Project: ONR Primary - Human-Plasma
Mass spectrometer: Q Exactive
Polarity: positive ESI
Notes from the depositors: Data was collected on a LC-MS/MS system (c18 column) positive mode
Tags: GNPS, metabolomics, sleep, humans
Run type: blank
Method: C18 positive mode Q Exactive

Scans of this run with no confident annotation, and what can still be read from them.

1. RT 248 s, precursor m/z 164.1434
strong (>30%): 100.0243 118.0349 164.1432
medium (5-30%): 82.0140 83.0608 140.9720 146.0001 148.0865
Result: Best ion formula, uncertain: C11H18N+. Another ion of the same compound would help confirm this. Much of the strong signal is not assigned to this ion.

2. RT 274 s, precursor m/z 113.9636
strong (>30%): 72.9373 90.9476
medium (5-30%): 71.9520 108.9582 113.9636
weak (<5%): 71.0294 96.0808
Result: Likely iron adduct ion: FeC2H4NO+. Confidence 0.97.

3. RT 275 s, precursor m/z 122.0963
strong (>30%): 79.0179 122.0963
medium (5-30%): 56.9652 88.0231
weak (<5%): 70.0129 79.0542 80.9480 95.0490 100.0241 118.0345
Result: Best ion formula, uncertain: C8H12N+. The call may need more than this one scan.

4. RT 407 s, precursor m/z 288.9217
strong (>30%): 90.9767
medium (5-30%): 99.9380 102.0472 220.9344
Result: Likely inorganic or metal-containing ion. Confidence 0.65.

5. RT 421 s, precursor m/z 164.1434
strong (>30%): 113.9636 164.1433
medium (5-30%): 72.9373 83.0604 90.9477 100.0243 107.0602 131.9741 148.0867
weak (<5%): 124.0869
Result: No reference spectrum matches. Formula: undetermined.

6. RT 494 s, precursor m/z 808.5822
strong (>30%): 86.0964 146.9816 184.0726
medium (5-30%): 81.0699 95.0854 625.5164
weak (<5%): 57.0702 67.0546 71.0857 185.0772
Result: Ion C44H84NNaO8P+, likely [M+Na]+ of C44H84NO8P; structure open. Likely class: Glycerophospholipids. Confidence 0.84.
Peak assignments: 67.0546: C5H7+; 81.0699: C6H9+; 86.0964: C5H12N+; 95.0854: C7H11+; 146.9816: C2H5NaO4P+

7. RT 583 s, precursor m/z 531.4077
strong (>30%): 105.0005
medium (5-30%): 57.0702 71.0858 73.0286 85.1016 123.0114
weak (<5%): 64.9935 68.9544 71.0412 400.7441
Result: Likely CCCCCCCCCCCCOC(=O)CCSCCC(=O)OCCCCCCC(O)CCCCC or a close isomer (C30H58O5S, [M+H]+). Likely class: Carboxylic acids and derivatives. Confidence 0.84.
Peak assignments: 57.0702: C4H9+; 71.0858: C5H11+; 73.0286: C3H5O2+; 85.1016: C6H13+; 105.0005: C3H5O2S+; 123.0114: C3H7O3S+
Candidates for C30H58O5S [M+H]+, with the chance of each: Didodecyl 3,3'-sulphinylbispropionate, CCCCCCCCCCCCOC(=O)CC[S+]([O-])CCC(=O)OCCCCCCCCCCCC (0.30); CCCCCCCCCCCCOC(=O)CCSCCC(=O)OCCCCCCC(O)CCCCC (0.05); CCCCCCCCCCCCOC(=O)CCSCC(O)C(=O)OCCCCCCCCCCCC (0.04); CC(C)CCCCCCCCCOC(=O)CC[S+]([O-])CCC(=O)OCCCCCCCCCC(C)C (in silico) (0.03); CCCCCCCCCCCCOC(=O)CCSCCC(=O)OCCCCCCCCCCCCO (in silico) (0.03); none of these (0.55)

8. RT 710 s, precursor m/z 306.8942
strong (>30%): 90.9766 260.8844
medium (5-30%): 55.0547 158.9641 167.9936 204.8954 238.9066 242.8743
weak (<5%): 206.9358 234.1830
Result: Likely inorganic or metal-containing ion. Confidence 0.80.
